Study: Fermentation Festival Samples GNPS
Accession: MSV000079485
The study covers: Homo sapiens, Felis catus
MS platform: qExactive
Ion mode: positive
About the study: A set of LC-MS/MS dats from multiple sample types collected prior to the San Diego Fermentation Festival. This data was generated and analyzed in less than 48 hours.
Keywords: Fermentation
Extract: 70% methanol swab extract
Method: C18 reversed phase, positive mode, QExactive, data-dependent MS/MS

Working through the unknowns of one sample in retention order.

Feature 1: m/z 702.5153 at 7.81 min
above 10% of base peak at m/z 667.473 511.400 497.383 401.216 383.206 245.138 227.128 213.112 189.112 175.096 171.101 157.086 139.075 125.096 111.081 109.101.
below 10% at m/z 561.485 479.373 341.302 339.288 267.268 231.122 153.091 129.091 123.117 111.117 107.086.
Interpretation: Small ions: 157.086 C8H13O3+, 129.091 C7H13O2+, 125.096 C8H13O+, 123.117 C9H15+, 111.081 C7H11O+, 109.101 C8H13+, 107.086 C8H11+. No formula scored well. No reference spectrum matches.

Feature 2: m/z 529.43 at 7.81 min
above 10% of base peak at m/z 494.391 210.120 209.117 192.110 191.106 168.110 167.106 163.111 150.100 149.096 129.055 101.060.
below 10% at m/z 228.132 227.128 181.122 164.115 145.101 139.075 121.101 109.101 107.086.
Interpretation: Tentative composition C30H58NO6+. The selected precursor is its M+1 isotope peak.

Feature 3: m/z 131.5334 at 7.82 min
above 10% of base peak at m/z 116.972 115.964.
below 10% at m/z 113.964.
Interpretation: Reads as inorganic or metal-containing ion.

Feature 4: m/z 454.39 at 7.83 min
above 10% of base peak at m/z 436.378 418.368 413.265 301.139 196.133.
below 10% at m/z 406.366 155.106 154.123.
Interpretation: Small ions: 154.123 C9H16NO+. No formula scored well. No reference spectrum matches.

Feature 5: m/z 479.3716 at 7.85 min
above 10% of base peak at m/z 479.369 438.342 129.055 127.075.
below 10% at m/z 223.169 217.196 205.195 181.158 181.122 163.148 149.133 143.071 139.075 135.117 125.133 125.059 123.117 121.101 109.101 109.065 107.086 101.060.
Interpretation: Small ions: 163.148 C12H19+, 149.133 C11H17+, 135.117 C10H15+, 129.055 C6H9O3+, 123.117 C9H15+, 121.101 C9H13+, 109.101 C8H13+, 109.065 C7H9O+, 107.086 C8H11+, 101.060 C5H9O2+. No formula scored well. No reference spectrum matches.

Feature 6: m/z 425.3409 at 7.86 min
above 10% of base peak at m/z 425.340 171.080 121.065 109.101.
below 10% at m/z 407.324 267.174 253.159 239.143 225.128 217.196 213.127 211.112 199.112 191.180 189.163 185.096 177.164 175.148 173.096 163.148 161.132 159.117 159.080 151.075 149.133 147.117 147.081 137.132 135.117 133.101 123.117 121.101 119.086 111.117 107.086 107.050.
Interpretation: Small ions: 163.148 C12H19+, 161.132 C12H17+, 159.117 C12H15+, 149.133 C11H17+, 147.117 C11H15+, 137.132 C10H17+, 135.117 C10H15+, 133.101 C10H13+, 123.117 C9H15+, 121.101 C9H13+, 121.065 C8H9O+, 111.117 C8H15+, 109.101 C8H13+, 107.086 C8H11+, 107.050 C7H7O+. No formula scored well. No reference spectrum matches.

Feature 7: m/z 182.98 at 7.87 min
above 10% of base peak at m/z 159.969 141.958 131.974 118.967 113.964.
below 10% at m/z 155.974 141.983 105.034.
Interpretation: Reads as inorganic or metal-containing ion.

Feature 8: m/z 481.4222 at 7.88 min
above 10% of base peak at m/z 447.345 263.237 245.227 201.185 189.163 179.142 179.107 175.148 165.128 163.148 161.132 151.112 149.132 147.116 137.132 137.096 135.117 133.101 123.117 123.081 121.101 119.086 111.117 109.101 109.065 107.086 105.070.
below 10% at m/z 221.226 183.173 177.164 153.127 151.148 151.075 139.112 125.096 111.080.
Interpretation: Small ions: 165.128 C11H17O+, 163.148 C12H19+, 161.132 C12H17+, 151.148 C11H19+, 151.112 C10H15O+, 149.132 C11H17+, 147.116 C11H15+, 137.132 C10H17+, 137.096 C9H13O+, 135.117 C10H15+, 133.101 C10H13+, 125.096 C8H13O+, 123.117 C9H15+, 123.081 C8H11O+, 121.101 C9H13+, 119.086 C9H11+, 111.117 C8H15+, 109.101 C8H13+, 109.065 C7H9O+, 107.086 C8H11+, 105.070 C8H9+. No formula scored well. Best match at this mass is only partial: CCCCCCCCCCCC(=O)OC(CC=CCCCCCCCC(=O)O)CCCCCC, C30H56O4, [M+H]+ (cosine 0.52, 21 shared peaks).

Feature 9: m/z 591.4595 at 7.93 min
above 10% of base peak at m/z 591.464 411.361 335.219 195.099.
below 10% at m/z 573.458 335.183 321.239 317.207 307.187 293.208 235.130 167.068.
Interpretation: No formula scored well. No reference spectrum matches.

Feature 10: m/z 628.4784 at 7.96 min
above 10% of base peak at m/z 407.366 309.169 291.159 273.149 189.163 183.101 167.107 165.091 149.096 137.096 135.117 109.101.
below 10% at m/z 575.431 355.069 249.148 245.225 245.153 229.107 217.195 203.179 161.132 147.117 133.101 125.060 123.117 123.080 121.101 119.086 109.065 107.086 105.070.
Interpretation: Small ions: 161.132 C12H17+, 147.117 C11H15+, 137.096 C9H13O+, 135.117 C10H15+, 133.101 C10H13+, 125.060 C7H9O2+, 121.101 C9H13+, 109.101 C8H13+, 107.086 C8H11+. No formula scored well. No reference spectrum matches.

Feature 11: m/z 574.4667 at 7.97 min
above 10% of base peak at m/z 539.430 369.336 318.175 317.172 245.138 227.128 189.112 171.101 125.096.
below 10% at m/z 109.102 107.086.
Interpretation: Small ions: 125.096 C8H13O+, 109.102 C8H13+, 107.086 C8H11+. No formula scored well. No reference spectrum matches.

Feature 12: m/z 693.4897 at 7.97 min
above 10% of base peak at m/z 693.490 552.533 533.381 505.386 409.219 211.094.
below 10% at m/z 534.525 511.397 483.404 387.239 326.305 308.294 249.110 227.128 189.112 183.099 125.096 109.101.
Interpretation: Small ions: 125.096 C8H13O+, 109.101 C8H13+. No formula scored well. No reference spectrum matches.

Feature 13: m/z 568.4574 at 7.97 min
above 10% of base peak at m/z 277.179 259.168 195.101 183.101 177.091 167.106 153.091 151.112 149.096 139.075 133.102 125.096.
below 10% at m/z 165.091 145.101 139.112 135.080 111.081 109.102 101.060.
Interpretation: Small ions: 145.101 C11H13+, 135.080 C9H11O+, 133.102 C10H13+, 125.096 C8H13O+, 111.081 C7H11O+, 109.102 C8H13+, 101.060 C5H9O2+. No formula scored well. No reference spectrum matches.

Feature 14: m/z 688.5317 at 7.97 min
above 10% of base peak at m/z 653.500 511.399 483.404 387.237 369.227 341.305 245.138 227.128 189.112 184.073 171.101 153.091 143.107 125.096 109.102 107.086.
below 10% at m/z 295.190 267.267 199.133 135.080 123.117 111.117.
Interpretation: Small ions: 143.107 C8H15O2+, 125.096 C8H13O+, 123.117 C9H15+, 109.102 C8H13+, 107.086 C8H11+. No formula scored well. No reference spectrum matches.

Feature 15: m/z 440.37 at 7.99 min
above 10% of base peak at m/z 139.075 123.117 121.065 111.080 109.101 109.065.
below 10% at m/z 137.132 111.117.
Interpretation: Small ions: 137.132 C10H17+, 123.117 C9H15+, 121.065 C8H9O+, 111.117 C8H15+, 109.101 C8H13+, 109.065 C7H9O+. No formula scored well. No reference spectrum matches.
